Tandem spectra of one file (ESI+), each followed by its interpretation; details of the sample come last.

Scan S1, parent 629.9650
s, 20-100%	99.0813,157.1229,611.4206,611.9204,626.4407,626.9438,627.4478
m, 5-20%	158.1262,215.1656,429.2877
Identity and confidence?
Small ions: 157.1229 C9H17O2+, 99.0813 C6H11O+. Retention 9.4 min.

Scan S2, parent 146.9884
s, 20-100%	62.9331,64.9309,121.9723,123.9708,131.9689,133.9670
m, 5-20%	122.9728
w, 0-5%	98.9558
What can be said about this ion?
Likely inorganic or metal-containing ion. Estimated probability 0.80. Retention 9.4 min.

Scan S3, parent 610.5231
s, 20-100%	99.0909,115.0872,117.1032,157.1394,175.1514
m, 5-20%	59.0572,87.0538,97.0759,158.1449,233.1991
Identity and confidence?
Small ions: 117.1032 C5H13N2O+, 115.0872 C5H11N2O+, 99.0909 C5H11N2+, 97.0759 C5H9N2+. Retention 9.5 min.

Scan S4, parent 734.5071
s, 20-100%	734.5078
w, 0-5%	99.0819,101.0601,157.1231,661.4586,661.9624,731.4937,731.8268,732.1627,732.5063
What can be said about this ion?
Small ions: 157.1231 C9H17O2+, 101.0601 C5H9O2+. Retention 9.7 min.

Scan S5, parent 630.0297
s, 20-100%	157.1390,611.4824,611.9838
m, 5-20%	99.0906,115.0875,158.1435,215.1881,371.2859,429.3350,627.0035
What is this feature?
Small ions: 115.0875 C5H11N2O+, 99.0906 C5H11N2+. Retention 9.5 min.

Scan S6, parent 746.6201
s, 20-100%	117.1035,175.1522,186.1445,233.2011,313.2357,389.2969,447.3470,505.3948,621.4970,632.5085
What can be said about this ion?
Unassigned. Retention 9.5 min.

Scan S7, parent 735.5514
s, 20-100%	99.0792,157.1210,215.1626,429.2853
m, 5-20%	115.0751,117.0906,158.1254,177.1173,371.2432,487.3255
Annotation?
Ranked ion formulas (unconfirmed): C42H75N2O8+ (score 0.11, explains 88%). Retention 10.3 min.

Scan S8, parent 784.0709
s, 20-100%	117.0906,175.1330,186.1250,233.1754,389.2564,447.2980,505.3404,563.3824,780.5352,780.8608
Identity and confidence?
Unknown. Retention 9.7 min.

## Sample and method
Species: Mus musculus
MS platform: impact
Sample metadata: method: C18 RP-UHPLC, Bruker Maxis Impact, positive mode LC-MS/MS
